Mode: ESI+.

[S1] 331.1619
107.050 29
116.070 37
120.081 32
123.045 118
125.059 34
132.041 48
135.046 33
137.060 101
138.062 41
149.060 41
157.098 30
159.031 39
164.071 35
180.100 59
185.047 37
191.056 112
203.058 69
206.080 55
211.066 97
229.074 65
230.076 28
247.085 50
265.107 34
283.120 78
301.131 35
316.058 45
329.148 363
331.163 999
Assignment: By mass alone: 116.070 C5H10NO2+. Elutes at 240 s.

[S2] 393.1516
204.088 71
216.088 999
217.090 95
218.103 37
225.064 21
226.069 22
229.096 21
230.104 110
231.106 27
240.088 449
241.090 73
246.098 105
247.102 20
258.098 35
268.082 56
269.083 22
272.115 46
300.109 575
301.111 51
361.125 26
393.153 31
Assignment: Tentatively COC(=O)NC(C(=O)OC)C(O)Cc1c(C)nc2n(C)c3nc[nH]c3c(=O)n12 (C16H20N6O6, [M+H]+). Likely class: Carboxylic acids and derivatives. Elutes at 203 s.
Structure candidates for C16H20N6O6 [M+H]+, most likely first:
  0.66 COC(=O)NC(C(=O)OC)C(O)Cc1c(C)nc2n(C)c3nc[nH]c3c(=O)n12
  0.03 COC(=O)NC(CC(O)c1c(C)nc2n(C)c3nc[nH]c3c(=O)n12)C(=O)OC (in silico)
  0.31 other
Peaks:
  393.153 C16H21N6O6+ precursor
  300.109 C14H14N5O3+ (loss of C2H7NO3)

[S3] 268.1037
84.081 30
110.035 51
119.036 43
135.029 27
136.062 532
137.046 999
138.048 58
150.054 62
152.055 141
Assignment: [M+H]+ of C10H13N5O4, probably Adenosine, Nc1ncnc2c1ncn2C1OC(CO)C(O)C1O. Likely class: Purine nucleosides. Elutes at 24 s.
Structure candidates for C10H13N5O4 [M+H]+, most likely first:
  0.85 Adenosine, Nc1ncnc2c1ncn2C1OC(CO)C(O)C1O
  0.15 other
Peaks:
  137.046 C5H5N4O+
  136.062 C5H6N5+ protonated adenine
  110.035 C4H4N3O+

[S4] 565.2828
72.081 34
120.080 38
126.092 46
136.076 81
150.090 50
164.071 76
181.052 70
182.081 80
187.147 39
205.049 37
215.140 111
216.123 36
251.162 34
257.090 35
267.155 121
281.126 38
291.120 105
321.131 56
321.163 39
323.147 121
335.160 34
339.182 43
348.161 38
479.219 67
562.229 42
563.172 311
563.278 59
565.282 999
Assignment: By mass alone: 72.081 C4H10N+. Elutes at 227 s.

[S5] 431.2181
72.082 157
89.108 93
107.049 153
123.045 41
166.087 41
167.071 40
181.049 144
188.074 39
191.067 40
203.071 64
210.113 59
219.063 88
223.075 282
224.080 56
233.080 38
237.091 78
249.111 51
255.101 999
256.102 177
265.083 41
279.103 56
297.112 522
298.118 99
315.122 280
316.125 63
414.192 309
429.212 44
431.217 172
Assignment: Best ion formula, uncertain: C23H31N2O6+. Elutes at 232 s.
Peaks:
  414.192 C23H28NO6+ (loss of NH3)
  315.122 C18H19O5+
  265.083 C12H13N2O5+
  237.091 C16H13O2+
  223.075 C15H11O2+
  219.063 C7H11N2O6+
  210.113 C11H16NO3+
  203.071 C12H11O3+
  181.049 C9H9O4+
  167.071 C9H11O3+
  166.087 C9H12NO2+
  123.045 C7H7O2+
  107.049 C7H7O+
  89.108 C4H13N2+
  72.082 C4H10N+

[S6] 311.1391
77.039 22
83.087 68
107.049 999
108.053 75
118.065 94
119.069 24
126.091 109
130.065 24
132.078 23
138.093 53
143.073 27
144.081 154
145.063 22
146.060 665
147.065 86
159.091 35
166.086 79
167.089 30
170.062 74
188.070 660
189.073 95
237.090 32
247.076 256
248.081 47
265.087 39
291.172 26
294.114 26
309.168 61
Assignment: Likely formula C18H18N2O3 ([M+H]+, ion C18H19N2O3+). Elutes at 243 s.
Structure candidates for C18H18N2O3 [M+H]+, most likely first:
  0.30 O=C(O)C(Cc1c[nH]c2ccccc12)NCc1ccc(O)cc1
  0.70 other
Peaks:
  247.076 C17H11O2+ (loss of CH8N2O)
  188.070 C11H10NO2+
  170.062 C11H8NO+
  166.086 C9H12NO2+
  146.060 C9H8NO+
  144.081 C10H10N+
  138.093 C8H12NO+
  126.091 C7H12NO+
  118.065 C8H8N+
  107.049 C7H7O+
  83.087 C6H11+

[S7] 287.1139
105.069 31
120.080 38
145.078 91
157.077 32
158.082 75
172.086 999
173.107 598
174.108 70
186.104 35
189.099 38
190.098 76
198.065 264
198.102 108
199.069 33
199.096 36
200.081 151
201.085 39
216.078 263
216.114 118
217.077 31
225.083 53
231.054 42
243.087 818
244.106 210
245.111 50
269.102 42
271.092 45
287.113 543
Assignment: [M+H]+ of C14H14N4O3, probably 10-(2-hydroxyethyl)-7,8-dimethylbenzo[g]pteridine-2,4-dione, Cc1cc2nc3c(=O)[nH]c(=O)nc-3n(CCO)c2cc1C. Likely class: Pteridines and derivatives. Elutes at 216 s.
Structure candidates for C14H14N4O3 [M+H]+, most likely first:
  0.77 10-(2-hydroxyethyl)-7,8-dimethylbenzo[g]pteridine-2,4-dione, Cc1cc2nc3c(=O)[nH]c(=O)nc-3n(CCO)c2cc1C
  0.23 other
Peaks:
  287.113 C14H15N4O3+ precursor
  269.102 C14H13N4O2+ (loss of H2O)
  244.106 C13H14N3O2+ (loss of HNCO)
  243.087 C12H11N4O2+ (loss of C2H4O)
  231.054 C10H7N4O3+ (loss of C4H8)
  216.114 C12H14N3O+ (loss of C2HNO2)
  216.078 C11H10N3O2+ (loss of C3H5NO)
  200.081 C11H10N3O+ (loss of C3H5NO2)
  198.102 C12H12N3+ (loss of C2H3NO3)
  198.065 C11H8N3O+ (loss of C3H7NO2)
  190.098 C10H12N3O+ (loss of C4H3NO2)
  173.107 C11H13N2+
  172.086 C10H10N3+
  145.078 C9H9N2+

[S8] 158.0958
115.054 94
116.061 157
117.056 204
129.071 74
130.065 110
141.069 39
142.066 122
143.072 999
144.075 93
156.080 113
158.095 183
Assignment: Likely formula C11H11N ([M+H]+, ion C11H12N+). A better scan would help confirm this. Elutes at 183 s.
Peaks:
  142.066 C10H8N+ (loss of CH4)
  130.065 C9H8N+ (loss of C2H4)
  129.071 C10H9+ (loss of CH3N)
  115.054 C9H7+ (loss of C2H5N)

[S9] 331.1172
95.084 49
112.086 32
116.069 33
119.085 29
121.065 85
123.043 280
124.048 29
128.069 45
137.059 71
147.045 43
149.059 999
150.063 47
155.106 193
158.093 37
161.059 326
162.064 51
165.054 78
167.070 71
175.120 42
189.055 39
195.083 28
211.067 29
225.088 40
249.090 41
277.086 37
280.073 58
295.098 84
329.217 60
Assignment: Best ion formula, uncertain: C18H19O6+. Elutes at 230 s.
Peaks:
  295.098 C18H15O4+ (loss of 2 H2O)
  249.090 C17H13O2+ (loss of CH6O4)
  167.070 C9H11O3+
  165.054 C9H9O3+
  161.059 C10H9O2+
  149.059 C9H9O2+
  147.045 C9H7O2+
  137.059 C8H9O2+
  123.043 C7H7O2+
  121.065 C8H9O+
  95.084 C7H11+

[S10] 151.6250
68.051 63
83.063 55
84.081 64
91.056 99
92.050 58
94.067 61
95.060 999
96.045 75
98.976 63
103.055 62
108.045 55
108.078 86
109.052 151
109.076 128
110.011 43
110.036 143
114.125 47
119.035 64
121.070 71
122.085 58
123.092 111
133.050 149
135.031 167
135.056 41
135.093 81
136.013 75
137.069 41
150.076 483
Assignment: Unknown. Elutes at 15 s.

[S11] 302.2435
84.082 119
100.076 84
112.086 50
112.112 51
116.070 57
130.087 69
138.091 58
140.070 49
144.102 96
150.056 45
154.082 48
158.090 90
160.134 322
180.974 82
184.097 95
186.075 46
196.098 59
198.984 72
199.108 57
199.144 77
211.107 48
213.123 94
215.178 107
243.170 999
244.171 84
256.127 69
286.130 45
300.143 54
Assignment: Ranked ion formulas (unconfirmed): C15H32N3O3+ (58% of fragment height). Neutral losses: C3H9N to 243.170. By mass alone: 116.070 C5H10NO2+, 112.112 C7H14N+, 84.082 C5H10N+. Elutes at 15 s.

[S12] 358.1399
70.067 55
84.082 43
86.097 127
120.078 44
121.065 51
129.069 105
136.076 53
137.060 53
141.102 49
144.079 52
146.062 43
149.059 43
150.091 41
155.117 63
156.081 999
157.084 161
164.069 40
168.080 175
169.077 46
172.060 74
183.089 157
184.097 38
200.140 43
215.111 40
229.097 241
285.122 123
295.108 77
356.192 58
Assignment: Best ion formula, uncertain: C18H20N3O5+. Elutes at 207 s.
Peaks:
  295.108 C17H15N2O3+ (loss of CH5NO2)
  285.122 C16H17N2O3+ (loss of C2H3NO2)
  229.097 C13H13N2O2+
  172.060 C7H10NO4+
  169.077 C11H9N2+
  168.080 C12H10N+
  164.069 C9H10NO2+
  156.081 C11H10N+
  155.117 C8H15N2O+
  150.091 C9H12NO+
  149.059 C9H9O2+
  146.062 C9H8NO+
  141.102 C7H13N2O+
  137.060 C8H9O2+
  136.076 C8H10NO+
  129.069 C10H9+
  121.065 C8H9O+
  120.078 C3H10N3O2+
  86.097 C5H12N+
  84.082 C5H10N+

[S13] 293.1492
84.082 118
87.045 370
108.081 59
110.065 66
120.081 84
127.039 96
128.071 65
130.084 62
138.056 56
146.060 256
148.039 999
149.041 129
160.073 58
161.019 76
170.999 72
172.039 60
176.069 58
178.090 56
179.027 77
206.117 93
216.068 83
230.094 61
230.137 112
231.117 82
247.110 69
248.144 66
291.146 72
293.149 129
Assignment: Best ion formula, uncertain: C15H21N2O4+. This ion alone may not settle the call. Elutes at 31 s.
Peaks:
  247.110 C13H15N2O3+ (loss of C2H6O)
  216.068 C12H10NO3+ (loss of C3H11NO)
  206.117 C12H16NO2+ (loss of C3H5NO2)
  176.069 C10H10NO2+
  148.039 C8H6NO2+
  146.060 C9H8NO+
  138.056 C7H8NO2+
  128.071 C6H10NO2+
  127.039 C6H7O3+
  120.081 C8H10N+
  108.081 C7H10N+
  87.045 C4H7O2+
  84.082 C5H10N+

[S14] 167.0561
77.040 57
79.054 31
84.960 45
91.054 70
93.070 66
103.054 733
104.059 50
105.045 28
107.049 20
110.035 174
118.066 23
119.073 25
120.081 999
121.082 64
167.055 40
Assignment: The ion is C6H7N4O2+. Much of the strong signal is not assigned to this ion. Elutes at 31 s.

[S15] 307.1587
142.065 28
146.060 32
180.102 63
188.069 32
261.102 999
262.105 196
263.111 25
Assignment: Ranked ion formulas (unconfirmed): C18H19N4O+ (83% of fragment height); C17H24ClN2O+ (78% of fragment height). Elutes at 236 s.

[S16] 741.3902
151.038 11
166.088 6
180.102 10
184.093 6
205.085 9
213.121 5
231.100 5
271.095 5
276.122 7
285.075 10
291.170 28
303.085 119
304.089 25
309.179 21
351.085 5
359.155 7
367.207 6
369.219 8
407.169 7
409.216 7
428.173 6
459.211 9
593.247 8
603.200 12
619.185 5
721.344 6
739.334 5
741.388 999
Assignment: Unassigned. Elutes at 245 s.

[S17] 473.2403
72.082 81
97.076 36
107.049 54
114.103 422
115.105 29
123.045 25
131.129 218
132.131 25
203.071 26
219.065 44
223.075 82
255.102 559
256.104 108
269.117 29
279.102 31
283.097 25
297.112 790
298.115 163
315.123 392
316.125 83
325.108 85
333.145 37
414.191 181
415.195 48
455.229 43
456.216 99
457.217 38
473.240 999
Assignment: Ranked ion formulas (unconfirmed): C24H33N4O6+ (96% of fragment height). Top candidate: [M+H]+ of C24H32N4O6. Assuming C24H33N4O6+: assigned ions: 456.216 C24H30N3O6+, 455.229 C24H31N4O5+, 414.191 C23H28NO6+, 333.145 C17H21N2O5+, 325.108 C19H17O5+, 315.123 C18H19O5+, 255.102 C16H15O3+, 131.129 C5H15N4+, 114.103 C5H12N3+, 107.049 C7H7O+, 97.076 C5H9N2+, 72.082 C4H10N+. Neutral losses: NH3 to 456.216. Elutes at 238 s.

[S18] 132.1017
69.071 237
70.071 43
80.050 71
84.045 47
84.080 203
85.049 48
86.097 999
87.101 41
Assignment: Likely formula C6H13NO2 ([M+H]+, ion C6H14NO2+). Likely class: Carboxylic acids and derivatives. Elutes at 22 s.
Structure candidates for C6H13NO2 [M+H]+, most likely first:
  0.18 Isoleucine, CCC(C)C(N)C(=O)O
  0.08 Leucine, CC(C)CC(N)C(=O)O
  0.05 Norleucine, CCCCC(N)C(=O)O
  0.69 other
Peaks:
  86.097 C5H12N+ (loss of CH2O2)
  84.080 C5H10N+ (loss of CH4O2)
  84.045 C4H6NO+ (loss of C2H8O)
  80.050 C5H6N+ (loss of CH8O2)
  69.071 C5H9+ (loss of CH5NO2)

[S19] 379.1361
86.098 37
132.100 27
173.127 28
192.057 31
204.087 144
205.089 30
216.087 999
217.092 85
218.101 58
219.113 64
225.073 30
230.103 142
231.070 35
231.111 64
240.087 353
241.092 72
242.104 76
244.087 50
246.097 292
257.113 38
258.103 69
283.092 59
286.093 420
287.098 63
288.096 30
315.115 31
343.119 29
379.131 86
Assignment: Likely formula C15H18N6O6 ([M+H]+, ion C15H19N6O6+). Elutes at 179 s.
Structure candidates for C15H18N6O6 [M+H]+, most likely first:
  0.22 COC(=O)NC(C(=O)O)C(O)Cc1c(C)nc2n(C)c3nc[nH]c3c(=O)n12 (in silico)
  0.78 other
Peaks:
  286.093 C13H12N5O3+ (loss of C2H7NO3)
  231.111 C8H15N4O4+
  219.113 C12H15N2O2+

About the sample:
Organism: Homo sapiens
Acquired on: maXis
Study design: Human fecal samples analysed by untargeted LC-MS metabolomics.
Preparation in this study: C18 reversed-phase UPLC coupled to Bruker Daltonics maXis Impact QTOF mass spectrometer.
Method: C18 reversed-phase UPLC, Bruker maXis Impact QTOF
Material: feces
Dataset: ONR - Human- QTOF
Keywords: human, fecal
